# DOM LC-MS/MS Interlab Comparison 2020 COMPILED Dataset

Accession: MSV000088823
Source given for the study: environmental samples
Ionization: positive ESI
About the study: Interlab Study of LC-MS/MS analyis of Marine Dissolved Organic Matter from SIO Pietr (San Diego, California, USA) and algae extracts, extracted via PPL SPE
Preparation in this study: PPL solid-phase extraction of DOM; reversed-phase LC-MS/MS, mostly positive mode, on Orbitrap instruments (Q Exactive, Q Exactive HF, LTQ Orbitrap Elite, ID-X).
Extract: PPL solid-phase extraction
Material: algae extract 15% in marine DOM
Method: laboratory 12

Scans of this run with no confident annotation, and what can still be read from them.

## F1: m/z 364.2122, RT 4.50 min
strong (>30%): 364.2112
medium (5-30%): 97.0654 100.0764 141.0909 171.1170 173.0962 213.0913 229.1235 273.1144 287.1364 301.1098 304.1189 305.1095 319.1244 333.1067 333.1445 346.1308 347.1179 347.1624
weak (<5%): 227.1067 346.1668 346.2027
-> The ion is C20H30NO5+.

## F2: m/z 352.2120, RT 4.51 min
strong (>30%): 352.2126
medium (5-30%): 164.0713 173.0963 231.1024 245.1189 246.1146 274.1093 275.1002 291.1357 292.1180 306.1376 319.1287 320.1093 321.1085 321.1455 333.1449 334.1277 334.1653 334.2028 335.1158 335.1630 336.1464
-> Best ion formula, uncertain: C19H30NO5+.

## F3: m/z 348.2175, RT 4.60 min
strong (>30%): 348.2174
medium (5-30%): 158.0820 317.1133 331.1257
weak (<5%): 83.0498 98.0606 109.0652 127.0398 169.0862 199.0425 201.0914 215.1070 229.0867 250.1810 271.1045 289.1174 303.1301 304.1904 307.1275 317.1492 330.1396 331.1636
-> Best ion formula, uncertain: C20H30NO4+.

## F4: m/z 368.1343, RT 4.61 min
strong (>30%): 137.0596 [C8H9O2+] 147.0807 [C10H11O+] 159.0808 [C11H11O+] 175.0757 [C11H11O2+] 199.1115 [C14H15O+] 201.0911 [C13H13O2+] 203.1069 [C13H15O2+] 213.0913 [C14H13O2+] 245.0817 [C14H13O4+] 245.1186 [C15H17O3+] 261.1133 [C15H17O4+] 276.1232 [C15H18NO4+ loss of C2H4O4] 290.1038 [C15H16NO5+ loss of C2H6O3] 304.1216 322.1304 [C16H20NO6+ loss of CH2O2] 335.1228 336.1078 [C16H18NO7+ loss of CH4O] 337.1402 349.1358 350.1223 350.1570 368.1330 [C17H22NO8+ (precursor)]
-> Best ion formula, uncertain: C17H22NO8+. This ion alone may not settle the call.

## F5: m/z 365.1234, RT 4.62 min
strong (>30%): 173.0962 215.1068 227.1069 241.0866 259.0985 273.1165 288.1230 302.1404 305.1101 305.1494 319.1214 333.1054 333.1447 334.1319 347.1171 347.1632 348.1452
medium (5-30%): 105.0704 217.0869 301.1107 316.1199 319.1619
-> The ion is C18H21O8+. A better scan would help confirm this.

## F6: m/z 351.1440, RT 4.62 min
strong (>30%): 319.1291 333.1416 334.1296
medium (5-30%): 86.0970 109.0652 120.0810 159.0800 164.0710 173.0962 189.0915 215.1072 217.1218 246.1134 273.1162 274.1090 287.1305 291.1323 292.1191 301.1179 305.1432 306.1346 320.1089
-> Precursor loses C6H10O5 to 189.0915. Fragments with one fitting formula: 120.0810 C8H10N+, 109.0652 C7H9O+, 86.0970 C5H12N+. Commonly read as 120.0810 (phenylalanine immonium), 86.0970 (leucine or isoleucine immonium), though other structures fit.

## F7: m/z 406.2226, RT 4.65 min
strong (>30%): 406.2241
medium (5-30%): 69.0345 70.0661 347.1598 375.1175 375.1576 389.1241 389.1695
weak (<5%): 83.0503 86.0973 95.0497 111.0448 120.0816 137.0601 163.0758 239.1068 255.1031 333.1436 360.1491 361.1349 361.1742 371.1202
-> Best ion formula, uncertain: C22H32NO6+.

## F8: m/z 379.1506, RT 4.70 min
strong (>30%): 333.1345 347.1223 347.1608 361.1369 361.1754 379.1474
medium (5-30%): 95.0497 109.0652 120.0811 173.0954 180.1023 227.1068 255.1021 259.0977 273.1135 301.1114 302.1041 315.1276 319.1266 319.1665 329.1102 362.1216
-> Fragments with one fitting formula: 120.0811 C8H10N+, 109.0652 C7H9O+, 95.0497 C6H7O+. Commonly read as 120.0811 (phenylalanine immonium), though other structures fit.

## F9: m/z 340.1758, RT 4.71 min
strong (>30%): 88.0400 [C3H6NO2+] 95.0861 [C7H11+] 280.1540 340.1757 [C17H26NO6+ (precursor)]
medium (5-30%): 80.0504 [C5H6N+] 102.0555 [C4H8NO2+] 119.0859 [C9H11+] 126.0553 [C6H8NO2+] 152.0705 [C8H10NO2+] 161.0959 [C11H13O+] 173.0968 [C12H13O+] 175.1115 [C12H15O+] 191.1070 [C12H15O2+] 202.1230 [C13H16NO+] 203.1068 [C13H15O2+] 248.1283 [C14H18NO3+ loss of C3H8O3] 262.1058 262.1446 [C15H20NO3+ loss of C2H6O3] 266.1029 [C13H16NO5+ loss of C4H10O] 280.1194 [C14H18NO5+ loss of C3H8O] 308.1137 322.1299
-> Likely formula C17H25NO6 ([M+H]+, ion C17H26NO6+). Class: Carboxylic acids and derivatives.

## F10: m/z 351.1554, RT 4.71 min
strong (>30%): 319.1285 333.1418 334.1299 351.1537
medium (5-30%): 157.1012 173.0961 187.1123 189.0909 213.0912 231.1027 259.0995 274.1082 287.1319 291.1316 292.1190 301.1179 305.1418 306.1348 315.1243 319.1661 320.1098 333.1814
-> Precursor loses NH3 to 334.1299, CH3NO to 306.1348. Fragments with one fitting formula: 157.1012 C12H13+.

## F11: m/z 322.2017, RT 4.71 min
strong (>30%): 120.0810 [C8H10N+] 180.1019 [C10H14NO2+] 322.2015 [C18H28NO4+ (precursor)]
medium (5-30%): 84.0451 [C4H6NO+] 98.0606 [C5H8NO+] 121.0651 [C8H9O+] 144.0657 [C6H10NO3+] 163.0753 [C10H11O2+] 186.0914 246.1121 291.1342 305.1496 306.1334
weak (<5%): 116.0710 [C5H10NO2+] 131.0491 173.0961 217.0854 231.1120 245.1274 276.1245 281.1503 304.1196
-> Likely formula C18H27NO4 ([M+H]+, ion C18H28NO4+). Class: Carboxylic acids and derivatives.

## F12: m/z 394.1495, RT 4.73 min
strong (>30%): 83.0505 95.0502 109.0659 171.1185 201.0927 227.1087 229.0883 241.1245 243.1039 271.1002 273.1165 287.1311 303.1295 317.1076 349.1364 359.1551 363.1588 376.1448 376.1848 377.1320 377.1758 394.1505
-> Best ion formula, uncertain: C19H24NO8+.

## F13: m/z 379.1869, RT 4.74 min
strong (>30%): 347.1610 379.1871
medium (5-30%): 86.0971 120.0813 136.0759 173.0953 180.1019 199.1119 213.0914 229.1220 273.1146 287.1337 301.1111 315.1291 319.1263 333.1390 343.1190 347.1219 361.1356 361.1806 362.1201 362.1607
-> Precursor loses NH3 to 362.1607, CH4O to 347.1610. Fragments with one fitting formula: 136.0759 C8H10NO+, 120.0813 C8H10N+, 86.0971 C5H12N+. Commonly read as 136.0759 (tyrosine immonium), 120.0813 (phenylalanine immonium), 86.0971 (leucine or isoleucine immonium), though other structures fit.

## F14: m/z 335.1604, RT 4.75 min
strong (>30%): 233.1294 [C13H17N2O2+] 335.1593 [C17H23N2O5+ (precursor)]
medium (5-30%): 107.0860 [C8H11+] 131.0854 [C10H11+] 157.1011 [C12H13+] 159.0810 [C11H11O+] 173.0957 [C12H13O+] 201.0905 215.1063 229.1208 275.1371 276.1236 [C15H18NO4+ loss of C2H5NO] 289.1156 289.1474 290.1401 [C16H20NO4+ loss of CH3NO] 293.1493 303.0962 303.1335 317.1076 317.1452 318.1340 [C17H20NO5+ loss of NH3] 318.2041
-> Best ion formula, uncertain: C17H23N2O5+. A better scan would help confirm this.

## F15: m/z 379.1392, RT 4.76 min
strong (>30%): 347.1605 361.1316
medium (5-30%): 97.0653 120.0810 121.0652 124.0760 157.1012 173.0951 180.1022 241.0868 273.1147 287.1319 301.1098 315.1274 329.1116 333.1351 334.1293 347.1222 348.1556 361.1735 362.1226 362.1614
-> Precursor loses CH2O2 to 333.1351. Fragments with one fitting formula: 157.1012 C12H13+, 124.0760 C7H10NO+, 121.0652 C8H9O+, 120.0810 C8H10N+, 97.0653 C6H9O+. Commonly read as 120.0810 (phenylalanine immonium), though other structures fit.

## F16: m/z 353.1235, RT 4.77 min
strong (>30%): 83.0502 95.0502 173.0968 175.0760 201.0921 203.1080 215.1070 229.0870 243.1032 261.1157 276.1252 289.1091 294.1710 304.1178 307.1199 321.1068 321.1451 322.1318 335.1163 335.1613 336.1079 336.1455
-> Likely formula C17H20O8 ([M+H]+, ion C17H21O8+).

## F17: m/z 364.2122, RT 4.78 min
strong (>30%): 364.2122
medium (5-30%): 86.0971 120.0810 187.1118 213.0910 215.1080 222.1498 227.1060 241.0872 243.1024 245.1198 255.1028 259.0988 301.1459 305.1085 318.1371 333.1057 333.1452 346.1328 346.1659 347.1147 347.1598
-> Probably not a sample metabolite as such: calcium adduct ion, CaC14H34N3O5+.

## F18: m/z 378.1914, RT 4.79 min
strong (>30%): 347.1614 378.1915 [C20H28NO6+ (precursor)]
medium (5-30%): 86.0975 [C5H12N+] 123.0809 131.0862 [C10H11+] 173.0969 [C12H13O+] 185.0970 [C13H13O+] 215.1073 [C14H15O2+] 227.1081 [C15H15O2+] 229.0874 [C14H13O3+] 255.1031 315.1277 318.1713 [C18H24NO4+ loss of C2H4O2] 319.1261 333.1387 346.1357 347.1209 359.1567 360.1434 360.1827 [C20H26NO5+ loss of H2O] 361.1346 361.1769
-> Best ion formula, uncertain: C20H28NO6+.

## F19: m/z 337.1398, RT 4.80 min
strong (>30%): 337.1378 [C16H21N2O6+ (precursor)]
medium (5-30%): 145.1014 [C11H13+] 159.0808 [C11H11O+] 188.1073 [C12H14NO+] 189.0914 [C12H13O2+] 203.1066 [C13H15O2+] 217.0862 [C13H13O3+] 231.1010 245.1181 [C15H17O3+ loss of CH4N2O3] 259.0996 260.0913 273.1141 277.1169 291.1287 292.1188 [C15H18NO5+ loss of CH3NO] 305.1131 [C15H17N2O5+ loss of CH4O] 305.1500 306.0984 [C15H16NO6+ loss of CH5N] 318.2066 319.1243 320.1150 [C16H18NO6+ loss of NH3] 320.1448
-> The ion is C16H21N2O6+. A better scan would help confirm this.

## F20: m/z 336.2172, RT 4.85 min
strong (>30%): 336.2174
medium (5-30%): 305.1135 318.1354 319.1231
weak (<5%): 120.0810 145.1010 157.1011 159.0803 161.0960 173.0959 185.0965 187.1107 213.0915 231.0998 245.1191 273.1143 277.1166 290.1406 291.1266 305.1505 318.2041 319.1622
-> Best ion formula, uncertain: C19H30NO4+.

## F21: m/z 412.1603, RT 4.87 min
strong (>30%): 83.0499 [C5H7O+] 95.0499 [C6H7O+] 105.0705 [C8H9+] 109.0655 [C7H9O+] 121.0652 [C8H9O+] 147.0807 [C10H11O+] 151.0755 [C9H11O2+] 167.0706 [C9H11O3+] 185.0961 [C13H13O+] 243.1025 [C15H15O3+] 271.0963 [C16H15O4+] 320.1147 [C16H18NO6+ loss of C3H8O3] 331.1177 [C18H19O6+ loss of CH7NO3] 331.1549 334.1276 [C14H22O9+•] 335.1142 [C17H19O7+ loss of C2H7NO2] 349.1284 [C18H21O7+ loss of CH5NO2] 352.1383 380.1289 394.1480 395.1291 412.1555
-> The ion is C19H26NO9+.

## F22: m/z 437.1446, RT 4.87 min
strong (>30%): 69.0343 [C4H5O+] 83.0498 [C5H7O+] 97.0654 [C6H9O+] 109.0652 [C7H9O+] 119.0859 [C9H11+] 123.0806 135.0802 [C9H11O+] 136.0759 137.0599 [C8H9O2+] 153.0544 [C8H9O3+] 175.0749 177.0910 [C11H13O2+] 227.1070 [C15H15O2+] 239.1060 313.1084 [C18H17O5+] 359.1168 359.1566 405.1238 405.1671 419.1364 [C21H23O9+ loss of H2O] 419.1870 437.1486 [C21H25O10+ (precursor)]
-> Best ion formula, uncertain: C21H25O10+.
